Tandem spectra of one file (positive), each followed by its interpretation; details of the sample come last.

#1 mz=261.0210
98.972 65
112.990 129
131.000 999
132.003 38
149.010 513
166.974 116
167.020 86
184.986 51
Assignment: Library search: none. Ranked ion formulas (unconfirmed): C6H11N2NaO6P+, score 0.14. tR 56 s.

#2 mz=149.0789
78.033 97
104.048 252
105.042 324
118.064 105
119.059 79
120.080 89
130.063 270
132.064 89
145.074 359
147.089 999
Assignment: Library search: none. No formula scored well. Small ions: 119.059 C7H7N2+, 104.048 C7H6N+. tR 21 s.

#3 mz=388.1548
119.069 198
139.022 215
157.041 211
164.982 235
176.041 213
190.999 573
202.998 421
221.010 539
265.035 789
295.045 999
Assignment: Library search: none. No formula scored well. Small ions: 119.069 C5H11O3+. tR 19 s.

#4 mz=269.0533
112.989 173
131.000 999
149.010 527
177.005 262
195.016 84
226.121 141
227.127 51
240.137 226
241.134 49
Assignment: Likely metal adduct ion. tR 368 s.

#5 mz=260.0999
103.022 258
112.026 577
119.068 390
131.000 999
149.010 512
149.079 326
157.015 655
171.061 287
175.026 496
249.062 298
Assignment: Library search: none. No formula scored well. Small ions: 119.068 C5H11O3+. tR 18 s.

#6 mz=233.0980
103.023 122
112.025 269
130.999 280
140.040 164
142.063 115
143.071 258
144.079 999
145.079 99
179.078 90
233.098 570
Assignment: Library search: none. No formula scored well. tR 21 s.

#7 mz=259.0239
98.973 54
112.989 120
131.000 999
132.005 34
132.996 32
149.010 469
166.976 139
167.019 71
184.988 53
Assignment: Likely metal adduct ion. tR 143 s.

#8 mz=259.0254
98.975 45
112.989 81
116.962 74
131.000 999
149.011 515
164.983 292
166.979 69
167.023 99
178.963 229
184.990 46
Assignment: Likely metal adduct ion. tR 751 s.

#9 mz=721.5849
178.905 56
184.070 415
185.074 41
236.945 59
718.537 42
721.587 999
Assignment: Likely the lipid PC O-32:0 (C40H82NO7P, [M+H]+). The selected precursor is its M+1 isotope peak. tR 550 s.

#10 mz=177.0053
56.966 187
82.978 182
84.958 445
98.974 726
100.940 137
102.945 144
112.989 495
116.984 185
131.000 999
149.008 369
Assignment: Probably not a sample metabolite as such: calcium adduct ion, CaC4H9O5+. tR 737 s.

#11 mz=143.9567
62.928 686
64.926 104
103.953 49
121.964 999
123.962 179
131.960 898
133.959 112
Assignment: Likely inorganic or metal-containing ion. tR 727 s.

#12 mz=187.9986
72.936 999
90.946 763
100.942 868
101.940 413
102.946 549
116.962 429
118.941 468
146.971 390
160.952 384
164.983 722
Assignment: Likely inorganic or metal-containing ion. tR 740 s.

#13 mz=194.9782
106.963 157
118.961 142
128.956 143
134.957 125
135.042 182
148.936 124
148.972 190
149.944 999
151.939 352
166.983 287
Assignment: Likely inorganic or metal-containing ion. tR 733 s.

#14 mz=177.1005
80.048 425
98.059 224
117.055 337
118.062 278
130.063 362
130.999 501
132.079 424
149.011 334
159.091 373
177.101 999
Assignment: The ion is C10H13N2O+. tR 21 s.

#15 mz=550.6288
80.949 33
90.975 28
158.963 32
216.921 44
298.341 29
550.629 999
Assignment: Likely inorganic or metal-containing ion. tR 720 s.

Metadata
Organism or sample type: Mus musculus
Mass spectrometer: maXis
Study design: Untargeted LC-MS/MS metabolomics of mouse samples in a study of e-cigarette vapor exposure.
Sample: extract: methanol; method: C18 reversed-phase UHPLC, positive mode, maXis Impact
Data set: SEED - - E-cig
